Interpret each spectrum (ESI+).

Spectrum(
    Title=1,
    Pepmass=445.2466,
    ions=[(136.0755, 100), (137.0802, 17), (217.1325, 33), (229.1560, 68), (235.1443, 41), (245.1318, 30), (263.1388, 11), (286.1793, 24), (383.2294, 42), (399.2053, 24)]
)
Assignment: Neutral losses: C2H6O to 399.2053. It comes off at 241 s.

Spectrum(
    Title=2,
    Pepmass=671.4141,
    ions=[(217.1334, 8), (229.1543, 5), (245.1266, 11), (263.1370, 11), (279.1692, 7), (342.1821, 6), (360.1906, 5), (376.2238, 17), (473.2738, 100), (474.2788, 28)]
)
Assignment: Tentatively CC(C)CC(NC(=O)C(Cc1ccccc1)NC(=O)C1CCCN1C(=O)C1CCCN1C(=O)C(NC(=O)C(N)C(C)C)C(C)C)C(=O)O or a related isomer (C35H54N6O7, [M+H]+). Class: Polypeptides. Estimated probability 0.57. It comes off at 243 s.
Peak assignments: m/z 229.1543 C11H21N2O3+ | m/z 217.1334 C13H17N2O+
Structure candidates for C35H54N6O7 [M+H]+, most likely first: CC(C)CC(NC(=O)C(Cc1ccccc1)NC(=O)C1CCCN1C(=O)C1CCCN1C(=O)C(NC(=O)C(N)C(C)C)C(C)C)C(=O)O, p=0.57 | CCC(C)C(NC(=O)C(Cc1ccccc1)NC(=O)C1CCCN1C(=O)C1CCCN1C(=O)C(NC(=O)C(N)C(C)C)C(C)C)C(=O)O (in silico), p=0.05 | not listed, p=0.38

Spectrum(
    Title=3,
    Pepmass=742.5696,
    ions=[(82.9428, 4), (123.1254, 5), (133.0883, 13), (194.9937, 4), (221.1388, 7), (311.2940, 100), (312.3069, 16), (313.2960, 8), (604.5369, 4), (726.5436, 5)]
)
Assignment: Tentatively CCCCCCCCCCCCCCCCCC(=O)OCCOCCOCCOCCOCCOCCOCCOCCOCCOCCO or a related isomer (C38H76O12, [M+NH4]+). Class: Fatty Acyls. Estimated probability 0.64. It comes off at 555 s.
Peak assignments: m/z 726.5436 C37H76NO12+ (CH4 lost) | m/z 311.2940 C20H39O2+ | m/z 221.1388 C10H21O5+
Structure candidates for C38H76O12 [M+NH4]+, most likely first: CCCCCCCCCCCCCCCCCC(=O)OCCOCCOCCOCCOCCOCCOCCOCCOCCOCCO, p=0.64 | not listed, p=0.36

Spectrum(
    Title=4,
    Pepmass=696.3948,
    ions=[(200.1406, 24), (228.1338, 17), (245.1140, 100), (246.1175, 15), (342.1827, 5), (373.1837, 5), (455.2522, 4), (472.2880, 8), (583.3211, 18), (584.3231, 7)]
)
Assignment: Unassigned. It comes off at 261 s.

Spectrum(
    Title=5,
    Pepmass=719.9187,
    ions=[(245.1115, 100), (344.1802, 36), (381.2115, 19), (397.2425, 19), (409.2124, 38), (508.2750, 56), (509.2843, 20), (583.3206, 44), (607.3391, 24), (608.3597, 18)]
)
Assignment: Unassigned. It comes off at 257 s.

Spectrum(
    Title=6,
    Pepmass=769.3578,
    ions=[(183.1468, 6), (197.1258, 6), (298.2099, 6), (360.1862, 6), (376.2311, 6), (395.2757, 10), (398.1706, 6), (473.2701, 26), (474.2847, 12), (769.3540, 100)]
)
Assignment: Likely formula C39H50N6O9 ([M+Na]+, ion C39H50N6NaO9+). This ion alone may not settle the call. Estimated probability 0.85. It comes off at 254 s.
Peak assignments: m/z 769.3540 C39H50N6NaO9+ precursor | m/z 183.1468 C8H20N2NaO+

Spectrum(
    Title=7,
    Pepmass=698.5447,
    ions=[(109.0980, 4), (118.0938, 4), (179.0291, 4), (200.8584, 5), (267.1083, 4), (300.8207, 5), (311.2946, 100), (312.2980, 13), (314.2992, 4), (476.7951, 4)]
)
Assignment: Tentatively CCCCCCCCCCCCCCCCCC(=O)OCCOCCOCCOCCOCCOCCOCCOCCOCCO or a related isomer (C36H72O11, [M+NH4]+). A better scan would help confirm this. Estimated probability 0.61. It comes off at 558 s.
Peak assignments: m/z 311.2946 C20H39O2+
Structure candidates for C36H72O11 [M+NH4]+, most likely first: CCCCCCCCCCCCCCCCCC(=O)OCCOCCOCCOCCOCCOCCOCCOCCOCCO, p=0.61 | not listed, p=0.39

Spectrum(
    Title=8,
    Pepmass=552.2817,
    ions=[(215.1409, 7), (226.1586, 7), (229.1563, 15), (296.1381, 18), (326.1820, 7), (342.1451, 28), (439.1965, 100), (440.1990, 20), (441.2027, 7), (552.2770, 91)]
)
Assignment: Likely formula C27H39N5O6 ([M+Na]+, ion C27H39N5NaO6+). A better scan would help confirm this. Estimated probability 0.90. It comes off at 223 s.
Structure candidates for C27H39N5O6 [M+Na]+, most likely first: CCC(C)C(NC(=O)C1CCCN1C(=O)C(Cc1ccccc1)NC(=O)C1CCCN1C(=O)CN)C(=O)O, p=0.43 | CC(C)CC(NC(=O)C1CCCN1C(=O)C(Cc1ccccc1)NC(=O)C1CCCN1C(=O)CN)C(=O)O, p=0.10 | not listed, p=0.47

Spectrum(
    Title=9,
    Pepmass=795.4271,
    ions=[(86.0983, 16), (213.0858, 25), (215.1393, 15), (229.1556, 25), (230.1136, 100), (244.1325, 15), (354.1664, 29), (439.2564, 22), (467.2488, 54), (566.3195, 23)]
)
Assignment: Likely formula C36H58N8O12 ([M+H]+, ion C36H59N8O12+). A better scan would help confirm this. Estimated probability 0.81. It comes off at 222 s.
Peak assignments: m/z 229.1556 C11H21N2O3+ | m/z 215.1393 C10H19N2O3+ | m/z 86.0983 C5H12N+

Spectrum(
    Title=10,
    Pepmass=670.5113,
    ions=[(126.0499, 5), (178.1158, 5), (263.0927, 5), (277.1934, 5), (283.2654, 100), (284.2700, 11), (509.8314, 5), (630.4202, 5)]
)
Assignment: Tentatively CCCCCCCCCCCCCCCC(=O)OCCOCCOCCOCCOCCOCCOCCOCCOCCO or a related isomer (C34H68O11, [M+NH4]+). Class: Fatty Acyls. A better scan would help confirm this. Estimated probability 0.63. It comes off at 513 s.
Peak assignments: m/z 283.2654 C18H35O2+ | m/z 277.1934 C21H25+ | m/z 263.0927 C14H15O5+
Structure candidates for C34H68O11 [M+NH4]+, most likely first: CCCCCCCCCCCCCCCC(=O)OCCOCCOCCOCCOCCOCCOCCOCCOCCO, p=0.63 | not listed, p=0.37

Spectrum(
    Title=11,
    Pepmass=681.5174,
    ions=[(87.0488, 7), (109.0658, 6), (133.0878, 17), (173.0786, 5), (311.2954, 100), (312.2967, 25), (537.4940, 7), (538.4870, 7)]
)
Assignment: Ion formula probably C36H73O11+. This ion alone may not settle the call. Estimated probability 0.75. It comes off at 558 s.
Peak assignments: m/z 311.2954 C20H39O2+ | m/z 109.0658 C7H9O+

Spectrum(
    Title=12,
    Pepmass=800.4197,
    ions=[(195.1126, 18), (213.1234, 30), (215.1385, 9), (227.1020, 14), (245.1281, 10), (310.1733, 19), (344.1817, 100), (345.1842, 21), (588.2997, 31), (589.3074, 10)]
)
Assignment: Likely formula C39H57N7O11 ([M+H]+, ion C39H58N7O11+). Estimated probability 0.90. It comes off at 232 s.
Peak assignments: m/z 245.1281 C14H17N2O2+ | m/z 215.1385 C10H19N2O3+ | m/z 213.1234 C10H17N2O3+ | m/z 195.1126 C10H15N2O2+

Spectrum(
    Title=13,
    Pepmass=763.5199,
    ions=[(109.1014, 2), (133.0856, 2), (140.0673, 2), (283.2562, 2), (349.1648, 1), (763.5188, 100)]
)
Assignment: Ion formula probably C40H75O13+. Estimated probability 0.50. It comes off at 508 s.
Peak assignments: m/z 763.5188 C40H75O13+ precursor | m/z 349.1648 C19H25O6+ | m/z 133.0856 C6H13O3+ | m/z 109.1014 C8H13+
Structure candidates for C40H74O13 [M+H]+, most likely first: CCCCCCCCCCCCCC(=O)OCC1OC(CO)(OC2OC(CO)C(O)C(O)C2O)C(O)C1OC(=O)CCCCCCCCCCCCC, p=0.30 | not listed, p=0.70

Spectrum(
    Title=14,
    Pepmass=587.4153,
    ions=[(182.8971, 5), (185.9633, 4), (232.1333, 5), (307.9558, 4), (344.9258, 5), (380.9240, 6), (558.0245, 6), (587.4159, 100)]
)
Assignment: Ion formula probably C30H60NaO9+. This ion alone may not settle the call. It comes off at 516 s.

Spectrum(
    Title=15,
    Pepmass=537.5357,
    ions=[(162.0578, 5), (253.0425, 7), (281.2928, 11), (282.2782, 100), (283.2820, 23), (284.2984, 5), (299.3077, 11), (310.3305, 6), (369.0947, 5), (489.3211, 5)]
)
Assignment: Tentatively N-[2-(hexadecanoylamino)ethyl]hexadecanamide, CCCCCCCCCCCCCCCC(=O)NCCNC(=O)CCCCCCCCCCCCCCC or a related isomer (C34H68N2O2, [M+H]+). Class: Fatty Acyls. A better scan would help confirm this. Estimated probability 0.59. It comes off at 619 s.
Peak assignments: m/z 299.3077 C18H39N2O+ | m/z 282.2782 C18H36NO+ | m/z 281.2928 C18H37N2+
Structure candidates for C34H68N2O2 [M+H]+, most likely first: N-[2-(hexadecanoylamino)ethyl]hexadecanamide, CCCCCCCCCCCCCCCC(=O)NCCNC(=O)CCCCCCCCCCCCCCC, p=0.59 | not listed, p=0.41

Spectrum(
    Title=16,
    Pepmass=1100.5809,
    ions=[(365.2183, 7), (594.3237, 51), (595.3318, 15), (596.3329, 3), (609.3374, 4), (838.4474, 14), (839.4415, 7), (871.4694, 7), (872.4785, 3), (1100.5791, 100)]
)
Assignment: Composition C55H78N11O13+; not identified further. It comes off at 229 s.

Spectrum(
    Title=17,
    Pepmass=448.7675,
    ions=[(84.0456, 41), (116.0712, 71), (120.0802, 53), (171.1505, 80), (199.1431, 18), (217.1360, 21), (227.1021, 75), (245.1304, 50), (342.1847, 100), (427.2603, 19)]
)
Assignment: Low-mass fragments fit 116.0712 C5H10NO2+, 84.0456 C4H6NO+. Often a marker: 84.0456 (glutamate or glutamine fragment); isomers are possible. It comes off at 234 s.

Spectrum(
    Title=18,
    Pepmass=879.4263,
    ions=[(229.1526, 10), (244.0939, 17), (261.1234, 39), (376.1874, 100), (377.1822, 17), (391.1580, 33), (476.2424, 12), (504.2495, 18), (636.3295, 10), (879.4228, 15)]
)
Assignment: Likely formula C43H58N8O12 ([M+H]+, ion C43H59N8O12+). Estimated probability 0.86. It comes off at 228 s.

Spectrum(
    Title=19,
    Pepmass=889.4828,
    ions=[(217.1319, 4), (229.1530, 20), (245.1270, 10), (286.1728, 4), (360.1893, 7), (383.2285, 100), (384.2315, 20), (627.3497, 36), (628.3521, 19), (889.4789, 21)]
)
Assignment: Tentatively CCC(C)C(NC(=O)C1CCCN1C(=O)CNC(=O)C1CCCN1C(=O)C(Cc1ccccc1)NC(=O)C1CCCN1C(=O)C(Cc1ccc(O)cc1)NC(=O)C(N)C(C)C)C(=O)O or a related isomer (C46H64N8O10, [M+H]+). Class: Carboxylic acids and derivatives. Estimated probability 0.51. It comes off at 241 s.
Structure candidates for C46H64N8O10 [M+H]+, most likely first: CCC(C)C(NC(=O)C1CCCN1C(=O)CNC(=O)C1CCCN1C(=O)C(Cc1ccccc1)NC(=O)C1CCCN1C(=O)C(Cc1ccc(O)cc1)NC(=O)C(N)C(C)C)C(=O)O, p=0.38 | not listed, p=0.62

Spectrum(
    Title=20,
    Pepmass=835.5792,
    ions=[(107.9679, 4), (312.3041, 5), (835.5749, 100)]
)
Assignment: Tentatively CCCCCCCCCCCCCCCCCC(=O)OCCOCCOCCOCCOCCOCCOCCOCCOCCOCCOCCOCCO or a related isomer (C42H84O14, [M+Na]+). Class: Fatty Acyls. This ion alone may not settle the call. Estimated probability 0.65. It comes off at 549 s.

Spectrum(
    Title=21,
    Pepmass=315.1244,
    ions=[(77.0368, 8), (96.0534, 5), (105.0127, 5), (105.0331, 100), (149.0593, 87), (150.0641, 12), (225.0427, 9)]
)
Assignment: Likely Diethylene glycol dibenzoate, O=C(OCCOCCOC(=O)c1ccccc1)c1ccccc1 (C18H18O5, [M+H]+). Estimated probability 0.82. It comes off at 374 s.
Peak assignments: m/z 149.0593 C9H9O2+ (*CCOC(=O)c1ccccc1) | m/z 105.0331 C7H5O+ benzoyl | m/z 77.0368 C6H5+ phenyl
Structure candidates for C18H18O5 [M+H]+, most likely first: Diethylene glycol dibenzoate, O=C(OCCOCCOC(=O)c1ccccc1)c1ccccc1, p=0.82 | not listed, p=0.18

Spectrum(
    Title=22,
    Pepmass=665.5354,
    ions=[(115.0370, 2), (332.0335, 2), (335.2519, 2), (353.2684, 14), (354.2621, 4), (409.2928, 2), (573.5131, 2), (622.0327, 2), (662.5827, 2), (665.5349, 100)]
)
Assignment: Likely formula C38H74O7 ([M+Na]+, ion C38H74NaO7+). A better scan would help confirm this. Estimated probability 0.85. It comes off at 707 s.
Peak assignments: m/z 665.5349 C38H74NaO7+ precursor | m/z 573.5131 C34H69O6+ (C4H5NaO lost) | m/z 409.2928 C22H42NaO5+ | m/z 335.2519 C19H36NaO3+ | m/z 115.0370 C3H8NaO3+

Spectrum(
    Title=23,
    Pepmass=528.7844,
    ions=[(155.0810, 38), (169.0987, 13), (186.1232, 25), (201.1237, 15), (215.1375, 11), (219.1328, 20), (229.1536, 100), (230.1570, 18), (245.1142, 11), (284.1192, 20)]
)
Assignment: No annotation. It comes off at 228 s.

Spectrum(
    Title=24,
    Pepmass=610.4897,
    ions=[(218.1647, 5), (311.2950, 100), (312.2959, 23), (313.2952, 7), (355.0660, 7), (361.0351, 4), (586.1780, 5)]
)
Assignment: Tentatively CCCCCCCCCCCCCCCCCC(=O)OCCOCCOCCOCCOCCOCCOCCO or a related isomer (C32H64O9, [M+NH4]+). Class: Fatty Acyls. Estimated probability 0.56. It comes off at 562 s.
Peak assignments: m/z 311.2950 C20H39O2+
Structure candidates for C32H64O9 [M+NH4]+, most likely first: CCCCCCCCCCCCCCCCCC(=O)OCCOCCOCCOCCOCCOCCOCCO, p=0.56 | not listed, p=0.44

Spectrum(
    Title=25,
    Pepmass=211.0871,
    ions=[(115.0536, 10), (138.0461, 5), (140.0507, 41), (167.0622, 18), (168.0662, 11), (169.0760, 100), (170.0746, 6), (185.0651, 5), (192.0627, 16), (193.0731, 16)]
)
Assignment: [M+H]+ of C13H10N2O; best candidate, uncertain: 1-acetyl beta carboline, CC(=O)c1nccc2c1[nH]c1ccccc12. Estimated probability 0.53. It comes off at 295 s.
Peak assignments: m/z 169.0760 C11H9N2+ (C2H2O lost) | m/z 167.0622 C11H7N2+ (C2H4O lost) | m/z 140.0507 C10H6N+ (C3H5NO lost) | m/z 115.0536 C9H7+ (C4H4N2O lost)
Structure candidates for C13H10N2O [M+H]+, most likely first: 1-acetyl beta carboline, CC(=O)c1nccc2c1[nH]c1ccccc12, p=0.53 | 1-(9H-pyrido[3,4-b]indol-3-yl)ethanone, CC(=O)c1cc2c(cn1)[nH]c1ccccc12, p=0.04 | not listed, p=0.43

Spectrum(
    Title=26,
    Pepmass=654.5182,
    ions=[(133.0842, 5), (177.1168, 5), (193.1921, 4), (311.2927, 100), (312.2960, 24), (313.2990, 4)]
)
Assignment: [M+NH4]+ of C34H68O10; probably CCCCCCCCCCCCCCCCCC(=O)OCCOCCOCCOCCOCCOCCOCCOCCO or a near isomer. Class: Fatty Acyls. Estimated probability 0.73. It comes off at 559 s.
Peak assignments: m/z 311.2927 C20H39O2+
Structure candidates for C34H68O10 [M+NH4]+, most likely first: CCCCCCCCCCCCCCCCCC(=O)OCCOCCOCCOCCOCCOCCOCCOCCO, p=0.73 | not listed, p=0.27

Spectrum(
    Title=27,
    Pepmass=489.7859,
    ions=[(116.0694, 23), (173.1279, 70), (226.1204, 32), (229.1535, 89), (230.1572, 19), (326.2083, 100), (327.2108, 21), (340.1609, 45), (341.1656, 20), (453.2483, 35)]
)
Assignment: Low-mass fragments fit 116.0694 C5H10NO2+. It comes off at 222 s.

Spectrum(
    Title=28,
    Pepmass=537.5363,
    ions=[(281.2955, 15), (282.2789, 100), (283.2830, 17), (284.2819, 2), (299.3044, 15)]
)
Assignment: Tentatively N-[2-(hexadecanoylamino)ethyl]hexadecanamide, CCCCCCCCCCCCCCCC(=O)NCCNC(=O)CCCCCCCCCCCCCCC or a related isomer (C34H68N2O2, [M+H]+). Class: Fatty Acyls. Estimated probability 0.68. It comes off at 585 s.
Peak assignments: m/z 299.3044 C18H39N2O+ | m/z 282.2789 C18H36NO+ | m/z 281.2955 C18H37N2+
Structure candidates for C34H68N2O2 [M+H]+, most likely first: N-[2-(hexadecanoylamino)ethyl]hexadecanamide, CCCCCCCCCCCCCCCC(=O)NCCNC(=O)CCCCCCCCCCCCCCC, p=0.68 | not listed, p=0.32

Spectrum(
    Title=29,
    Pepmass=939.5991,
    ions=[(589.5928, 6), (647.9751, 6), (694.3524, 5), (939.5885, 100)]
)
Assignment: [M+Na]+ of C56H84O10; best candidate, uncertain: CC(C)(C)c1cc(CCC(=O)OCC(CO)(COC(=O)CCc2cc(C(C)(C)C)c(O)c(C(C)(C)C)c2)COC(=O)CCc2cc(C(C)(C)C)c(O)c(C(C)(C)C)c2)cc(C(C)(C)C)c1O. This ion alone may not settle the call. Estimated probability 0.65. It comes off at 598 s.

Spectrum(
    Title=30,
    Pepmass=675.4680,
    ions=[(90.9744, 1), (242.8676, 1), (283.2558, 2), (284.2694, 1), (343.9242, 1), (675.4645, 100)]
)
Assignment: Composition C34H68NaO11+; not identified further. This ion alone may not settle the call. It comes off at 512 s.

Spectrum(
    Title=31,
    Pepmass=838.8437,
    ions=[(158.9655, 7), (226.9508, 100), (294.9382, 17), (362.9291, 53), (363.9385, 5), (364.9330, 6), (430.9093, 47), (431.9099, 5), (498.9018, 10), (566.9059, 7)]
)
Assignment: Reads as salt cluster ion (C12H8O20F6Na11+). Estimated probability 0.89. It comes off at 792 s.

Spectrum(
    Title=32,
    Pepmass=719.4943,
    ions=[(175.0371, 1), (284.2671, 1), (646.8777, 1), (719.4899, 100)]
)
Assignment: Composition C36H72NaO12+; not identified further. This ion alone may not settle the call. It comes off at 511 s.

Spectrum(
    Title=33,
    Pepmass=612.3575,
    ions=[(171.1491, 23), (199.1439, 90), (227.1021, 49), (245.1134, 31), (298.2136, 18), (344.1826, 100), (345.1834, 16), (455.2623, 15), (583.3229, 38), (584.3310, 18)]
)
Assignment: Unassigned. It comes off at 252 s.

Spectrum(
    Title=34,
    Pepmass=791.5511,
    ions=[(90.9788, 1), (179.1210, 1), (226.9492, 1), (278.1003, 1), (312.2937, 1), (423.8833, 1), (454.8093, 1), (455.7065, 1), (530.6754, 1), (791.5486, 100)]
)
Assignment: Ion formula probably C40H80NaO13+. This ion alone may not settle the call. It comes off at 552 s.

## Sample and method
Acquired on: maXis
Treatment: Chenodeoxycholic acid
Setting: bioreactor
Time: 6 h
Data set: Bile Acid Bioreactor Samples
MassIVE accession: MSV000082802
